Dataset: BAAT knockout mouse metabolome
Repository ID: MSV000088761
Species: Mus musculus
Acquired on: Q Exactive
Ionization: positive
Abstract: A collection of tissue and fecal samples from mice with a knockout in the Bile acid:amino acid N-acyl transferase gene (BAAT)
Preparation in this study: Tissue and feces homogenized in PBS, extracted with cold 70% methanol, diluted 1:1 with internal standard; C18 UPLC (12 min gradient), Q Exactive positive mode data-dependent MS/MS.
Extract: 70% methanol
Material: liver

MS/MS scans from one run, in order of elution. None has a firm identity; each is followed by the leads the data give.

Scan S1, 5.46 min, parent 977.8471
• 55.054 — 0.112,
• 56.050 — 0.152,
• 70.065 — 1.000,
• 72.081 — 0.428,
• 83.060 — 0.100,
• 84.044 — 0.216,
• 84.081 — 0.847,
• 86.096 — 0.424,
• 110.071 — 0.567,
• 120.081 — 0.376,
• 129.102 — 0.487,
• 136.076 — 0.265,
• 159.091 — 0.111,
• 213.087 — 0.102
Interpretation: By mass alone: 159.091 C10H11N2+, 136.076 C8H10NO+, 110.071 C5H8N3+, 86.096 C5H12N+, 84.081 C5H10N+, 84.044 C4H6NO+, 83.060 C4H7N2+, 72.081 C4H10N+, 70.065 C4H8N+, 56.050 C3H6N+, 55.054 C4H7+. Often a marker: 136.076 (tyrosine immonium), 110.071 (histidine immonium), 86.096 (leucine or isoleucine immonium); isomers are possible.

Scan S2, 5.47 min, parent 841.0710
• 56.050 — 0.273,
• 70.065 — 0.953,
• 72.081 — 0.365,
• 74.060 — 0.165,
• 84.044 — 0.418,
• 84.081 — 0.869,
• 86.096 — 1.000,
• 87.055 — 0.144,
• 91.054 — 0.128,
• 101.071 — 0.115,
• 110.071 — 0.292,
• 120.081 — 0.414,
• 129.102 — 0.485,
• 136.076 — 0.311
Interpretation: By mass alone: 136.076 C8H10NO+, 110.071 C5H8N3+, 101.071 C4H9N2O+, 91.054 C7H7+, 87.055 C3H7N2O+, 86.096 C5H12N+, 84.081 C5H10N+, 84.044 C4H6NO+, 74.060 C3H8NO+, 72.081 C4H10N+, 70.065 C4H8N+, 56.050 C3H6N+. Often a marker: 136.076 (tyrosine immonium), 110.071 (histidine immonium), 86.096 (leucine or isoleucine immonium); isomers are possible.

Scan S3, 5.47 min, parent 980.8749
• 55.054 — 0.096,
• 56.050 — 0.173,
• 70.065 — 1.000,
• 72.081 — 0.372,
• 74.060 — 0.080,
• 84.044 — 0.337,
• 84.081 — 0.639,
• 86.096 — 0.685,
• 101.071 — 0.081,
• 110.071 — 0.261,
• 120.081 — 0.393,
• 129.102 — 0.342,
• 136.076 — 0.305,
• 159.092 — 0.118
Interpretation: By mass alone: 159.092 C10H11N2+, 136.076 C8H10NO+, 110.071 C5H8N3+, 101.071 C4H9N2O+, 86.096 C5H12N+, 84.081 C5H10N+, 84.044 C4H6NO+, 74.060 C3H8NO+, 72.081 C4H10N+, 70.065 C4H8N+, 56.050 C3H6N+, 55.054 C4H7+. Often a marker: 136.076 (tyrosine immonium), 110.071 (histidine immonium), 86.096 (leucine or isoleucine immonium); isomers are possible.

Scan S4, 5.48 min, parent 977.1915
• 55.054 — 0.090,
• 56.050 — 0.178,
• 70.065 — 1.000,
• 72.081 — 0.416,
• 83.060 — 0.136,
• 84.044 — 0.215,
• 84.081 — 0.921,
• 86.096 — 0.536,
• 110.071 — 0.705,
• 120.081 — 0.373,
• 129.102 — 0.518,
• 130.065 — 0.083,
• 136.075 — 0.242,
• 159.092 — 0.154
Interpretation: By mass alone: 159.092 C10H11N2+, 136.075 C8H10NO+, 130.065 C9H8N+, 110.071 C5H8N3+, 86.096 C5H12N+, 84.081 C5H10N+, 84.044 C4H6NO+, 83.060 C4H7N2+, 72.081 C4H10N+, 70.065 C4H8N+, 56.050 C3H6N+, 55.054 C4H7+. Often a marker: 159.092 (tryptophan immonium), 136.075 (tyrosine immonium), 110.071 (histidine immonium); isomers are possible.

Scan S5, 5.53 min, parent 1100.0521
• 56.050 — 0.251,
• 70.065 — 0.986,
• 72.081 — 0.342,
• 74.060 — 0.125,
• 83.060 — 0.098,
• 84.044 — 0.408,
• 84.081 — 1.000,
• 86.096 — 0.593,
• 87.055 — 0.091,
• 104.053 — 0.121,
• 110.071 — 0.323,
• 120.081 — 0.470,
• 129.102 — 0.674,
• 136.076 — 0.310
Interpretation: By mass alone: 136.076 C8H10NO+, 110.071 C5H8N3+, 87.055 C3H7N2O+, 86.096 C5H12N+, 84.081 C5H10N+, 84.044 C4H6NO+, 83.060 C4H7N2+, 74.060 C3H8NO+, 72.081 C4H10N+, 70.065 C4H8N+, 56.050 C3H6N+. Often a marker: 136.076 (tyrosine immonium), 110.071 (histidine immonium), 86.096 (leucine or isoleucine immonium); isomers are possible.

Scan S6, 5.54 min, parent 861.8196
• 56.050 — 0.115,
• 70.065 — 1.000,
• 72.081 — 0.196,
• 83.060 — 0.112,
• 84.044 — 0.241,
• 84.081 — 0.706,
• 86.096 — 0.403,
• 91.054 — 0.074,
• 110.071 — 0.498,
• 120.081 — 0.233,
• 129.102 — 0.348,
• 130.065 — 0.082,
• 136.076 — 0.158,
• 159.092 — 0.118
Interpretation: By mass alone: 159.092 C10H11N2+, 136.076 C8H10NO+, 130.065 C9H8N+, 110.071 C5H8N3+, 91.054 C7H7+, 86.096 C5H12N+, 84.081 C5H10N+, 84.044 C4H6NO+, 83.060 C4H7N2+, 72.081 C4H10N+, 70.065 C4H8N+, 56.050 C3H6N+. Often a marker: 136.076 (tyrosine immonium), 110.071 (histidine immonium), 86.096 (leucine or isoleucine immonium); isomers are possible.

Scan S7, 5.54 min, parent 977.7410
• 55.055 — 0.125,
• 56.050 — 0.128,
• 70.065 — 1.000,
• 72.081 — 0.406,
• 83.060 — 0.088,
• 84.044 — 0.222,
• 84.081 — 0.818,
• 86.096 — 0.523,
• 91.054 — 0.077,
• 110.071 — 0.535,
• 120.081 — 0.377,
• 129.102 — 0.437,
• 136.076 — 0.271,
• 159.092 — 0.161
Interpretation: By mass alone: 159.092 C10H11N2+, 136.076 C8H10NO+, 110.071 C5H8N3+, 91.054 C7H7+, 86.096 C5H12N+, 84.081 C5H10N+, 84.044 C4H6NO+, 83.060 C4H7N2+, 72.081 C4H10N+, 70.065 C4H8N+, 56.050 C3H6N+, 55.055 C4H7+. Often a marker: 159.092 (tryptophan immonium), 136.076 (tyrosine immonium), 110.071 (histidine immonium); isomers are possible.

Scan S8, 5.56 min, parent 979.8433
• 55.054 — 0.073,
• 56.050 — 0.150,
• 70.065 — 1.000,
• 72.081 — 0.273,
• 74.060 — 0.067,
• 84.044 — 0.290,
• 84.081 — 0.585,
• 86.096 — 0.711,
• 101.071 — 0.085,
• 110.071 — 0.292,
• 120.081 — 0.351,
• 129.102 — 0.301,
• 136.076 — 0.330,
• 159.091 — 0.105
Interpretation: By mass alone: 159.091 C10H11N2+, 136.076 C8H10NO+, 110.071 C5H8N3+, 101.071 C4H9N2O+, 86.096 C5H12N+, 84.081 C5H10N+, 84.044 C4H6NO+, 74.060 C3H8NO+, 72.081 C4H10N+, 70.065 C4H8N+, 56.050 C3H6N+, 55.054 C4H7+. Often a marker: 136.076 (tyrosine immonium), 110.071 (histidine immonium), 86.096 (leucine or isoleucine immonium); isomers are possible.

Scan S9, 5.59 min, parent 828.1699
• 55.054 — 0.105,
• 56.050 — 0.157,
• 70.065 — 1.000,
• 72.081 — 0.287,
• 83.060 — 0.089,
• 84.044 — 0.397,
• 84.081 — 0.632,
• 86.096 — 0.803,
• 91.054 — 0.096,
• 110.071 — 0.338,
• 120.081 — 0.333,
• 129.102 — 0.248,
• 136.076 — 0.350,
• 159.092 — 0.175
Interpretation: By mass alone: 159.092 C10H11N2+, 136.076 C8H10NO+, 110.071 C5H8N3+, 91.054 C7H7+, 86.096 C5H12N+, 84.081 C5H10N+, 84.044 C4H6NO+, 83.060 C4H7N2+, 72.081 C4H10N+, 70.065 C4H8N+, 56.050 C3H6N+, 55.054 C4H7+. Often a marker: 159.092 (tryptophan immonium), 136.076 (tyrosine immonium), 110.071 (histidine immonium); isomers are possible.

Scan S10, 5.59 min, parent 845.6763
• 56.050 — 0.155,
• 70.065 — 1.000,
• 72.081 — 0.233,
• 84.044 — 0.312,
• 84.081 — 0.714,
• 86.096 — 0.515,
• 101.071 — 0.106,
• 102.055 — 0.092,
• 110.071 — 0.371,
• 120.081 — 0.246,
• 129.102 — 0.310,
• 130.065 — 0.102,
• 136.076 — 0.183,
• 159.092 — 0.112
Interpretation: By mass alone: 159.092 C10H11N2+, 136.076 C8H10NO+, 130.065 C9H8N+, 110.071 C5H8N3+, 102.055 C4H8NO2+, 101.071 C4H9N2O+, 86.096 C5H12N+, 84.081 C5H10N+, 84.044 C4H6NO+, 72.081 C4H10N+, 70.065 C4H8N+, 56.050 C3H6N+. Often a marker: 136.076 (tyrosine immonium), 110.071 (histidine immonium), 86.096 (leucine or isoleucine immonium); isomers are possible.

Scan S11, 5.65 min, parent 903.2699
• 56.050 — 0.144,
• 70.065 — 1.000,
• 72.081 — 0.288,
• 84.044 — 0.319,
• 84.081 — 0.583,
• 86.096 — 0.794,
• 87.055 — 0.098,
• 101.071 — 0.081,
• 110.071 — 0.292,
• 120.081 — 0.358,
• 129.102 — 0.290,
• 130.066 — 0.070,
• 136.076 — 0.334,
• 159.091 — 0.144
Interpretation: By mass alone: 159.091 C10H11N2+, 136.076 C8H10NO+, 130.066 C9H8N+, 110.071 C5H8N3+, 101.071 C4H9N2O+, 87.055 C3H7N2O+, 86.096 C5H12N+, 84.081 C5H10N+, 84.044 C4H6NO+, 72.081 C4H10N+, 70.065 C4H8N+, 56.050 C3H6N+. Often a marker: 136.076 (tyrosine immonium), 110.071 (histidine immonium), 86.096 (leucine or isoleucine immonium); isomers are possible.

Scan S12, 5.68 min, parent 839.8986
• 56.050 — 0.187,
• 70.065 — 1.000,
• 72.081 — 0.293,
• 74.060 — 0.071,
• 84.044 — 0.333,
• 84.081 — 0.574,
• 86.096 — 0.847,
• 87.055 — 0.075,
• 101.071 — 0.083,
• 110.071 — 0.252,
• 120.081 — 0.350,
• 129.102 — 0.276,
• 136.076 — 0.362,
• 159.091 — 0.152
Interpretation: By mass alone: 159.091 C10H11N2+, 136.076 C8H10NO+, 110.071 C5H8N3+, 101.071 C4H9N2O+, 87.055 C3H7N2O+, 86.096 C5H12N+, 84.081 C5H10N+, 84.044 C4H6NO+, 74.060 C3H8NO+, 72.081 C4H10N+, 70.065 C4H8N+, 56.050 C3H6N+. Often a marker: 159.091 (tryptophan immonium), 136.076 (tyrosine immonium), 110.071 (histidine immonium); isomers are possible.

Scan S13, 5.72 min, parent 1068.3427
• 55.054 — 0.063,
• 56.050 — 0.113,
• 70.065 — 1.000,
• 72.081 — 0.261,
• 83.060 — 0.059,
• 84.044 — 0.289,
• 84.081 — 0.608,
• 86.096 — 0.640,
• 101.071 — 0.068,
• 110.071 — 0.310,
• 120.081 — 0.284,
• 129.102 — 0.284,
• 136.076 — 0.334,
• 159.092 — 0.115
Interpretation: By mass alone: 159.092 C10H11N2+, 136.076 C8H10NO+, 110.071 C5H8N3+, 101.071 C4H9N2O+, 86.096 C5H12N+, 84.081 C5H10N+, 84.044 C4H6NO+, 83.060 C4H7N2+, 72.081 C4H10N+, 70.065 C4H8N+, 56.050 C3H6N+, 55.054 C4H7+. Often a marker: 136.076 (tyrosine immonium), 110.071 (histidine immonium), 86.096 (leucine or isoleucine immonium); isomers are possible.

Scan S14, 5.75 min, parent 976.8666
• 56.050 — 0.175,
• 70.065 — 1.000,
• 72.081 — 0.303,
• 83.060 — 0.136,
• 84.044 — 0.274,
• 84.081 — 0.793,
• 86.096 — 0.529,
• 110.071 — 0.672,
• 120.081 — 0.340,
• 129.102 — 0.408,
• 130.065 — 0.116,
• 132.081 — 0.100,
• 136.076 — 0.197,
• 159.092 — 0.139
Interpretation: By mass alone: 159.092 C10H11N2+, 136.076 C8H10NO+, 132.081 C9H10N+, 130.065 C9H8N+, 110.071 C5H8N3+, 86.096 C5H12N+, 84.081 C5H10N+, 84.044 C4H6NO+, 83.060 C4H7N2+, 72.081 C4H10N+, 70.065 C4H8N+, 56.050 C3H6N+. Often a marker: 136.076 (tyrosine immonium), 110.071 (histidine immonium), 86.096 (leucine or isoleucine immonium); isomers are possible.

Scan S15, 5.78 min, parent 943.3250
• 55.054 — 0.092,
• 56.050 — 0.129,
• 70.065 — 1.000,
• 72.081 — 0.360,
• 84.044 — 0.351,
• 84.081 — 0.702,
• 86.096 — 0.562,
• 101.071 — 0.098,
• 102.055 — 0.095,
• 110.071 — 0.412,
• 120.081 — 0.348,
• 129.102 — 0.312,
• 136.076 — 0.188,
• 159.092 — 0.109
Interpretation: By mass alone: 159.092 C10H11N2+, 136.076 C8H10NO+, 110.071 C5H8N3+, 102.055 C4H8NO2+, 101.071 C4H9N2O+, 86.096 C5H12N+, 84.081 C5H10N+, 84.044 C4H6NO+, 72.081 C4H10N+, 70.065 C4H8N+, 56.050 C3H6N+, 55.054 C4H7+. Often a marker: 136.076 (tyrosine immonium), 110.071 (histidine immonium), 86.096 (leucine or isoleucine immonium); isomers are possible.

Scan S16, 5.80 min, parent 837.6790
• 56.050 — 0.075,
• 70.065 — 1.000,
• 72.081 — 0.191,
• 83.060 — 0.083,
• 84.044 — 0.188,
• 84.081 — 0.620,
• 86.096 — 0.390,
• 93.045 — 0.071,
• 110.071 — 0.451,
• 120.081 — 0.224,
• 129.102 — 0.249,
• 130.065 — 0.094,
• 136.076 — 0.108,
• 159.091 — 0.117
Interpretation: By mass alone: 159.091 C10H11N2+, 136.076 C8H10NO+, 130.065 C9H8N+, 110.071 C5H8N3+, 93.045 C5H5N2+, 86.096 C5H12N+, 84.081 C5H10N+, 84.044 C4H6NO+, 83.060 C4H7N2+, 72.081 C4H10N+, 70.065 C4H8N+, 56.050 C3H6N+. Often a marker: 110.071 (histidine immonium), 86.096 (leucine or isoleucine immonium), 84.081 (lysine or pipecolate immonium); isomers are possible.

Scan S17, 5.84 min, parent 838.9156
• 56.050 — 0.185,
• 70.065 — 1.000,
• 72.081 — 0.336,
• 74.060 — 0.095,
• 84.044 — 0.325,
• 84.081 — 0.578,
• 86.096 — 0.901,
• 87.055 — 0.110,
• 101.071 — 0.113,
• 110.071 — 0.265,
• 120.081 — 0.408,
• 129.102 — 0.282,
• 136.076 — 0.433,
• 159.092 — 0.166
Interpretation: By mass alone: 159.092 C10H11N2+, 136.076 C8H10NO+, 110.071 C5H8N3+, 101.071 C4H9N2O+, 87.055 C3H7N2O+, 86.096 C5H12N+, 84.081 C5H10N+, 84.044 C4H6NO+, 74.060 C3H8NO+, 72.081 C4H10N+, 70.065 C4H8N+, 56.050 C3H6N+. Often a marker: 159.092 (tryptophan immonium), 136.076 (tyrosine immonium), 110.071 (histidine immonium); isomers are possible.

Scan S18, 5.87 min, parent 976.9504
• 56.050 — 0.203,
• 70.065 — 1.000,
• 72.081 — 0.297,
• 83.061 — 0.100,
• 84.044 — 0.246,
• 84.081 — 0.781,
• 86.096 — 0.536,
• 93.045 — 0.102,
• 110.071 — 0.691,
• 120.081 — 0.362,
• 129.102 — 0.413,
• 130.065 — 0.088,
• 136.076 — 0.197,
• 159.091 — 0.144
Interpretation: By mass alone: 159.091 C10H11N2+, 136.076 C8H10NO+, 130.065 C9H8N+, 110.071 C5H8N3+, 93.045 C5H5N2+, 86.096 C5H12N+, 84.081 C5H10N+, 84.044 C4H6NO+, 83.061 C4H7N2+, 72.081 C4H10N+, 70.065 C4H8N+, 56.050 C3H6N+. Often a marker: 136.076 (tyrosine immonium), 110.071 (histidine immonium), 86.096 (leucine or isoleucine immonium); isomers are possible.

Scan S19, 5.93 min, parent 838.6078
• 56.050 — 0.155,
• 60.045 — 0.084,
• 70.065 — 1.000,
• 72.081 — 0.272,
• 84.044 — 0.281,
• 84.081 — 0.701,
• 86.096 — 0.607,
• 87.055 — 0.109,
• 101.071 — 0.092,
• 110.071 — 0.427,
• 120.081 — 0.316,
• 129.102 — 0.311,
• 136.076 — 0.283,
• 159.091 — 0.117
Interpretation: By mass alone: 159.091 C10H11N2+, 136.076 C8H10NO+, 110.071 C5H8N3+, 101.071 C4H9N2O+, 87.055 C3H7N2O+, 86.096 C5H12N+, 84.081 C5H10N+, 84.044 C4H6NO+, 72.081 C4H10N+, 70.065 C4H8N+, 60.045 C2H6NO+, 56.050 C3H6N+. Often a marker: 136.076 (tyrosine immonium), 110.071 (histidine immonium), 86.096 (leucine or isoleucine immonium); isomers are possible.

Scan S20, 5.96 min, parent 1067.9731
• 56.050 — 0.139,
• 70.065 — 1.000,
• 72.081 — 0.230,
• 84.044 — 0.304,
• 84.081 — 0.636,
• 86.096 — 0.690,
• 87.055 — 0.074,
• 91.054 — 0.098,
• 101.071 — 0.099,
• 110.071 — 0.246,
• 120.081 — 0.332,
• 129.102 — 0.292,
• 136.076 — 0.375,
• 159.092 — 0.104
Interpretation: By mass alone: 159.092 C10H11N2+, 136.076 C8H10NO+, 110.071 C5H8N3+, 101.071 C4H9N2O+, 91.054 C7H7+, 87.055 C3H7N2O+, 86.096 C5H12N+, 84.081 C5H10N+, 84.044 C4H6NO+, 72.081 C4H10N+, 70.065 C4H8N+, 56.050 C3H6N+. Often a marker: 136.076 (tyrosine immonium), 110.071 (histidine immonium), 86.096 (leucine or isoleucine immonium); isomers are possible.

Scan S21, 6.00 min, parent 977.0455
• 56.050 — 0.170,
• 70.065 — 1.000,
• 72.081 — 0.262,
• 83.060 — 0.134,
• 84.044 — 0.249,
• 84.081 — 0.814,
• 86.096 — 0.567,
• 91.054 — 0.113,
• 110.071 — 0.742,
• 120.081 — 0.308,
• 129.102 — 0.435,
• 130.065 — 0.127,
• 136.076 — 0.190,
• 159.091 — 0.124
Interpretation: By mass alone: 159.091 C10H11N2+, 136.076 C8H10NO+, 130.065 C9H8N+, 110.071 C5H8N3+, 91.054 C7H7+, 86.096 C5H12N+, 84.081 C5H10N+, 84.044 C4H6NO+, 83.060 C4H7N2+, 72.081 C4H10N+, 70.065 C4H8N+, 56.050 C3H6N+. Often a marker: 136.076 (tyrosine immonium), 110.071 (histidine immonium), 86.096 (leucine or isoleucine immonium); isomers are possible.

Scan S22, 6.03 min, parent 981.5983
• 56.050 — 0.167 <C3H6N+>,
• 70.029 — 0.071 <C3H4NO+>,
• 70.065 — 1.000 <C4H8N+>,
• 72.081 — 0.320 <C4H10N+>,
• 74.060 — 0.084 <C3H8NO+>,
• 84.044 — 0.311 <C4H6NO+>,
• 84.081 — 0.572 <C5H10N+>,
• 86.096 — 0.542 <C5H12N+>,
• 91.054 — 0.081 <C7H7+>,
• 110.071 — 0.313,
• 120.081 — 0.400,
• 129.102 — 0.264,
• 136.075 — 0.284 <C8H10NO+>,
• 159.092 — 0.082 <C10H11N2+>
Interpretation: Likely formula C27H45NO4S ([2M+Na]+, ion C54H90N2NaO8S2+). Class: Steroids and steroid derivatives. This ion alone may not settle the call. (p = 0.84)

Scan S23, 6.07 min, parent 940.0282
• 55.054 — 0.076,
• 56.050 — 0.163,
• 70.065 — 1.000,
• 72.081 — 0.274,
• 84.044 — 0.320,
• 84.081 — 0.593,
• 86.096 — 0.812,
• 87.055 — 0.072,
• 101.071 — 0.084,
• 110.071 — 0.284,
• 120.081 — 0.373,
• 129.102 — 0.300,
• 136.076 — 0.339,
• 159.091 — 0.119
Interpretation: By mass alone: 159.091 C10H11N2+, 136.076 C8H10NO+, 110.071 C5H8N3+, 101.071 C4H9N2O+, 87.055 C3H7N2O+, 86.096 C5H12N+, 84.081 C5H10N+, 84.044 C4H6NO+, 72.081 C4H10N+, 70.065 C4H8N+, 56.050 C3H6N+, 55.054 C4H7+. Often a marker: 136.076 (tyrosine immonium), 110.071 (histidine immonium), 86.096 (leucine or isoleucine immonium); isomers are possible.

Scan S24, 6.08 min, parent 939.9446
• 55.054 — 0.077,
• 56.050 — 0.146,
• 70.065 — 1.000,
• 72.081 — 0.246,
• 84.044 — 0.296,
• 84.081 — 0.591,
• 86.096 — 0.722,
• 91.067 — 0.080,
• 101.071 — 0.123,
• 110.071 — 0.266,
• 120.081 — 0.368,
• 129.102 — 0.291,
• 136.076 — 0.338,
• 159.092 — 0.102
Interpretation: By mass alone: 159.092 C10H11N2+, 136.076 C8H10NO+, 110.071 C5H8N3+, 101.071 C4H9N2O+, 86.096 C5H12N+, 84.081 C5H10N+, 84.044 C4H6NO+, 72.081 C4H10N+, 70.065 C4H8N+, 56.050 C3H6N+, 55.054 C4H7+. Often a marker: 136.076 (tyrosine immonium), 110.071 (histidine immonium), 86.096 (leucine or isoleucine immonium); isomers are possible.

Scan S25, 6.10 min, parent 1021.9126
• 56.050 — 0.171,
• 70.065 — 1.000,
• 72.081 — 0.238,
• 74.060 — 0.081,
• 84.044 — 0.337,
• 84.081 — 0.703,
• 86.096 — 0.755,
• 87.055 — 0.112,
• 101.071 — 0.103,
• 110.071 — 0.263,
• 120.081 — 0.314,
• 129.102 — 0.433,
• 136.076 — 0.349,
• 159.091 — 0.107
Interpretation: By mass alone: 159.091 C10H11N2+, 136.076 C8H10NO+, 110.071 C5H8N3+, 101.071 C4H9N2O+, 87.055 C3H7N2O+, 86.096 C5H12N+, 84.081 C5H10N+, 84.044 C4H6NO+, 74.060 C3H8NO+, 72.081 C4H10N+, 70.065 C4H8N+, 56.050 C3H6N+. Often a marker: 136.076 (tyrosine immonium), 110.071 (histidine immonium), 86.096 (leucine or isoleucine immonium); isomers are possible.

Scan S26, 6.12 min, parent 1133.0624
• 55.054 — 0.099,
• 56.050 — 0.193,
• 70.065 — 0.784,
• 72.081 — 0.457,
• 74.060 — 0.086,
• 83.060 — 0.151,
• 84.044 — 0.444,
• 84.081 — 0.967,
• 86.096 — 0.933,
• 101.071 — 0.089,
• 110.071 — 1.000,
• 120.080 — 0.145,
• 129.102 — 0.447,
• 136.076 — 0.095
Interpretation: By mass alone: 136.076 C8H10NO+, 110.071 C5H8N3+, 101.071 C4H9N2O+, 86.096 C5H12N+, 84.081 C5H10N+, 84.044 C4H6NO+, 83.060 C4H7N2+, 74.060 C3H8NO+, 72.081 C4H10N+, 70.065 C4H8N+, 56.050 C3H6N+, 55.054 C4H7+. Often a marker: 110.071 (histidine immonium), 86.096 (leucine or isoleucine immonium), 84.081 (lysine or pipecolate immonium); isomers are possible.

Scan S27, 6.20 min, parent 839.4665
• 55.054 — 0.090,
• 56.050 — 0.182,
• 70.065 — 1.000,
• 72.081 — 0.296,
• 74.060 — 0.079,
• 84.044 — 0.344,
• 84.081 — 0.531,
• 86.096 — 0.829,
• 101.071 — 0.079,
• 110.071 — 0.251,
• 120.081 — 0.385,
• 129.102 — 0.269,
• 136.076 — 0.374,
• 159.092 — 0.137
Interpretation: By mass alone: 159.092 C10H11N2+, 136.076 C8H10NO+, 110.071 C5H8N3+, 101.071 C4H9N2O+, 86.096 C5H12N+, 84.081 C5H10N+, 84.044 C4H6NO+, 74.060 C3H8NO+, 72.081 C4H10N+, 70.065 C4H8N+, 56.050 C3H6N+, 55.054 C4H7+. Often a marker: 136.076 (tyrosine immonium), 110.071 (histidine immonium), 86.096 (leucine or isoleucine immonium); isomers are possible.

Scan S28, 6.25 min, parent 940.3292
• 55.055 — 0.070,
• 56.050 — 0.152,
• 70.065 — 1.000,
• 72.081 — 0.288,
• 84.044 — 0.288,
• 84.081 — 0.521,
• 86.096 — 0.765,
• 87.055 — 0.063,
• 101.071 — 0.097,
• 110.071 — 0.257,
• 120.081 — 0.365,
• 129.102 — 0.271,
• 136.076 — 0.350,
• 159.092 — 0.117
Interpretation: By mass alone: 159.092 C10H11N2+, 136.076 C8H10NO+, 110.071 C5H8N3+, 101.071 C4H9N2O+, 87.055 C3H7N2O+, 86.096 C5H12N+, 84.081 C5H10N+, 84.044 C4H6NO+, 72.081 C4H10N+, 70.065 C4H8N+, 56.050 C3H6N+, 55.055 C4H7+. Often a marker: 136.076 (tyrosine immonium), 110.071 (histidine immonium), 86.096 (leucine or isoleucine immonium); isomers are possible.

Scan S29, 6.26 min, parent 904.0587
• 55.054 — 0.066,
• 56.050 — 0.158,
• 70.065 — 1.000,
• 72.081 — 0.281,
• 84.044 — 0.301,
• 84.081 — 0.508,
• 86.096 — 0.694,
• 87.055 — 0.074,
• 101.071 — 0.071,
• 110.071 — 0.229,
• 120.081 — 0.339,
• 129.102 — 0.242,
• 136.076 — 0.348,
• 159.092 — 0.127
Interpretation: By mass alone: 159.092 C10H11N2+, 136.076 C8H10NO+, 110.071 C5H8N3+, 101.071 C4H9N2O+, 87.055 C3H7N2O+, 86.096 C5H12N+, 84.081 C5H10N+, 84.044 C4H6NO+, 72.081 C4H10N+, 70.065 C4H8N+, 56.050 C3H6N+, 55.054 C4H7+. Often a marker: 136.076 (tyrosine immonium), 110.071 (histidine immonium), 86.096 (leucine or isoleucine immonium); isomers are possible.
